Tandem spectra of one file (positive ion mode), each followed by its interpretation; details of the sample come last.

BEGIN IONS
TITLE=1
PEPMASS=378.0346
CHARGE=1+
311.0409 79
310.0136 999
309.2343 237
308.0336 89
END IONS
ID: Likely inorganic or metal-containing ion. A better scan would help confirm this. (p = 0.78). It comes off at 2.3 min. CE 35.

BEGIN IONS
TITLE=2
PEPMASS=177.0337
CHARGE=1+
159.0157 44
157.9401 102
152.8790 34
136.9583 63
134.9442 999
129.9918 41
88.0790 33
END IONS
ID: Likely inorganic or metal-containing ion. A better scan would help confirm this. (p = 0.78). It comes off at 2.3 min. CE 35.

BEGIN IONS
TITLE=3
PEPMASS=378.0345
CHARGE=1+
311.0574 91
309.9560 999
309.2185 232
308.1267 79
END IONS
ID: Likely inorganic or metal-containing ion. A better scan would help confirm this. (p = 0.78). It comes off at 2.3 min. CE 35.

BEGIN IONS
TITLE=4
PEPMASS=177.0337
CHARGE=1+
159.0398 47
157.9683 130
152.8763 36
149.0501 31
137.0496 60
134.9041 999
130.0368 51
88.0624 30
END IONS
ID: Likely inorganic or metal-containing ion. A better scan would help confirm this. (p = 0.78). It comes off at 2.4 min. CE 35.

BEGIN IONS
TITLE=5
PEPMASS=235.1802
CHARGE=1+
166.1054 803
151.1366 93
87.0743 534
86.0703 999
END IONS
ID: Tentative composition C14H23N2O+. Some main peaks are unassigned, so the spectrum may be mixed. It comes off at 2.4 min. CE 35.

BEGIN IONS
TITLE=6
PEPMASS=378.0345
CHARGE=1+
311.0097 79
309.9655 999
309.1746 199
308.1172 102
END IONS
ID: Likely inorganic or metal-containing ion. A better scan would help confirm this. (p = 0.78). It comes off at 2.4 min. CE 35.

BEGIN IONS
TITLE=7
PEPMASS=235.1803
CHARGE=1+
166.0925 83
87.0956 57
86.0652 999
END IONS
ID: Tentative composition C14H23N2O+. Some main peaks are unassigned, so the spectrum may be mixed. It comes off at 2.4 min. CE 35.

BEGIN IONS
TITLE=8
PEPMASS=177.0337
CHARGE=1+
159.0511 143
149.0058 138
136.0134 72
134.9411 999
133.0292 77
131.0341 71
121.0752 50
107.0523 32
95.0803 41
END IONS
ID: Likely inorganic or metal-containing ion. A better scan would help confirm this. (p = 0.78). It comes off at 2.4 min. CE 35.

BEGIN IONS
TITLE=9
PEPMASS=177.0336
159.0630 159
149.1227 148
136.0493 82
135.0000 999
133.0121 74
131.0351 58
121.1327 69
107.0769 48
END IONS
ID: Likely inorganic or metal-containing ion. A better scan would help confirm this. (p = 0.78). It comes off at 2.4 min. CE 35.

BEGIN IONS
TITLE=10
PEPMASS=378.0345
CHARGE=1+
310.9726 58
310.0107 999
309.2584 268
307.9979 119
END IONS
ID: Likely inorganic or metal-containing ion. A better scan would help confirm this. (p = 0.78). It comes off at 2.4 min. CE 35.

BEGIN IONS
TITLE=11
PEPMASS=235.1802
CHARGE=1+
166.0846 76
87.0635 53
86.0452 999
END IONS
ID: Tentative composition C14H23N2O+. Some main peaks are unassigned, so the spectrum may be mixed. It comes off at 2.5 min. CE 35.

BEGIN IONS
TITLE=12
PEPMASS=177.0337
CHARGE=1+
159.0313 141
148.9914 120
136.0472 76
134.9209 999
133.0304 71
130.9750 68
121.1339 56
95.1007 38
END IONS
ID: Likely inorganic or metal-containing ion. A better scan would help confirm this. (p = 0.78). It comes off at 2.5 min. CE 35.

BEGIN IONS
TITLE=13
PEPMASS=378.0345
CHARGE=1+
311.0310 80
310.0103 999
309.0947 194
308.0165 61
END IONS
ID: Likely inorganic or metal-containing ion. A better scan would help confirm this. (p = 0.78). It comes off at 2.5 min. CE 35.

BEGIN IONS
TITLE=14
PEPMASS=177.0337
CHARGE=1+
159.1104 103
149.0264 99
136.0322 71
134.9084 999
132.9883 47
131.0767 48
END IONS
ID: Likely inorganic or metal-containing ion. A better scan would help confirm this. (p = 0.78). It comes off at 2.5 min. CE 35.

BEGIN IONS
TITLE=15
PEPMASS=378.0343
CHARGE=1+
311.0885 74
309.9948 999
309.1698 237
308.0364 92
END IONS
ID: Likely inorganic or metal-containing ion. A better scan would help confirm this. (p = 0.78). It comes off at 2.5 min. CE 35.

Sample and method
Listed for the study as a whole: Jatropha curcas, blank sample
Instrument: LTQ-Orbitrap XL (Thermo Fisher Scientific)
This injection: organism: Jatropha curcas; isolate: KDRI2022_SE15_JC0001; dev stage: stage 1 (female flower-buds); tissue: fruit
Data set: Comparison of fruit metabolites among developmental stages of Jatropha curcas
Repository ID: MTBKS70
